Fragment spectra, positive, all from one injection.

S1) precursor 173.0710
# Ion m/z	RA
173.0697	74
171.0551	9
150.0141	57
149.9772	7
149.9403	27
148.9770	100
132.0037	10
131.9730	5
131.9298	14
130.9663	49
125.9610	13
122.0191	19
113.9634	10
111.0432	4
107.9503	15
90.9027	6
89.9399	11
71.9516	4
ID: Best ion formula, uncertain: C10H9N2O+. This spectrum alone may not be enough to confirm it. Some main peaks are unassigned, so the spectrum may be mixed. RT = 230 s

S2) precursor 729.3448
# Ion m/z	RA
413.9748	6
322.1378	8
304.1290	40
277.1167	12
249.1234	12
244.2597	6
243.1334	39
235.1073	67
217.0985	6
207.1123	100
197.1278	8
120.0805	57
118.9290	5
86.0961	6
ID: Fragment formulas: 304.1290 C15H18N3O4+, 235.1073 C12H15N2O3+, 207.1123 C11H15N2O2+, 120.0805 C8H10N+. Best ion formula, uncertain: C35H49N6O11+. RT = 238 s

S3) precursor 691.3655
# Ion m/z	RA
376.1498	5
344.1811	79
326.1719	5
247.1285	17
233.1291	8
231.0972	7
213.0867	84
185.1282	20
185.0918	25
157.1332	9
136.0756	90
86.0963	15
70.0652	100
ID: Best ion formula, uncertain: C33H51N6O10+. RT = 210 s.
Candidates for C33H50N6O10 [M+H]+, with the chance of each: CCC(C)C(NC(=O)C(C)N)C(=O)NC(Cc1ccc(O)cc1)C(=O)N1CCCC1C(=O)NC(C(=O)NC(CC(=O)O)C(=O)O)C(C)CC (in silico) (12%); none of these (88%)

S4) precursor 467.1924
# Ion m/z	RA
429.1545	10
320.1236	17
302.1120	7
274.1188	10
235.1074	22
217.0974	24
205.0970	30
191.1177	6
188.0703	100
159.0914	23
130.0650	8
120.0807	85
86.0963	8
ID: Fragments: 205.0970 C11H13N2O2+, 188.0703 C11H10NO2+, 120.0807 C8H10N+. [M+H]+ of C24H26N4O6; a weak lead is NC(CC(=O)O)C(=O)NC(Cc1ccccc1)C(=O)NC(Cc1c[nH]c2ccccc12)C(=O)O or something close to it. Class: Polypeptides. RT = 216 s.
Candidates for C24H26N4O6 [M+H]+, with the chance of each: NC(CC(=O)O)C(=O)NC(Cc1ccccc1)C(=O)NC(Cc1c[nH]c2ccccc12)C(=O)O (39%); NC(Cc1ccccc1)C(=O)NC(CC(=O)O)C(=O)NC(Cc1c[nH]c2ccccc12)C(=O)O (15%); none of these (46%)

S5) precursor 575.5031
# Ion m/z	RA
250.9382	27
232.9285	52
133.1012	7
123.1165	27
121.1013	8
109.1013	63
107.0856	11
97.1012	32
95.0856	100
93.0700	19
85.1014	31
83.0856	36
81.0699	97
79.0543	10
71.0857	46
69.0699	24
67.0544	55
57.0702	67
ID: C37H67O4+; most likely C37H68O5 as [M+H-H2O]+. No structure assigned. RT = 726 s

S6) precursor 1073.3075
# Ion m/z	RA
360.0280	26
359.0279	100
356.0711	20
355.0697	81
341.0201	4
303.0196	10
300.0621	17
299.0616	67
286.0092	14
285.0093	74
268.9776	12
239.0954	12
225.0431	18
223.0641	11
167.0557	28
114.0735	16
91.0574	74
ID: Reads as siloxane background ion. RT = 609 s

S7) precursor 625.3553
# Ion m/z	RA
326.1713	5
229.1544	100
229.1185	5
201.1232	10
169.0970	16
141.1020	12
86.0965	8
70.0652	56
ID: Best ion formula, uncertain: C29H49N6O9+. Another ion of the same compound would help confirm this. RT = 210 s

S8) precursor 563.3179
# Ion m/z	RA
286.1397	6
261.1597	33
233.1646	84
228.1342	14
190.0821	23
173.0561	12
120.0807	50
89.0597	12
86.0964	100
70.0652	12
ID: Best ion formula, uncertain: C27H43N6O7+. RT = 201 s

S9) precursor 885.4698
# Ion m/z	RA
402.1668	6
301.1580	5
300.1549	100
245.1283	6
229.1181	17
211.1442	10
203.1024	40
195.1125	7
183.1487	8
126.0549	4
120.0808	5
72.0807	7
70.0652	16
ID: Not annotated. RT = 215 s

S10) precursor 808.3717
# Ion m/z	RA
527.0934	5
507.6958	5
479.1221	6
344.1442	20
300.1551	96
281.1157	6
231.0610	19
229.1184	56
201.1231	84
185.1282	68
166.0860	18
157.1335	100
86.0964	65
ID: No annotation. RT = 222 s

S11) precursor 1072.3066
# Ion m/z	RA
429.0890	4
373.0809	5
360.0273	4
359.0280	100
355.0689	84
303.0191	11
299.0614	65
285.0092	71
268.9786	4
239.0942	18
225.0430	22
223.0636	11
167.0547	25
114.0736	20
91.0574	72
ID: Reads as siloxane background ion. RT = 628 s

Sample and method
Organism listed for the study: Mammalia
Mass spectrometer: Q Exactive
Extract: 50% methanol
Material: in vitro digested food
Method: LC-MS/MS, Q Exactive, DDA
Dataset: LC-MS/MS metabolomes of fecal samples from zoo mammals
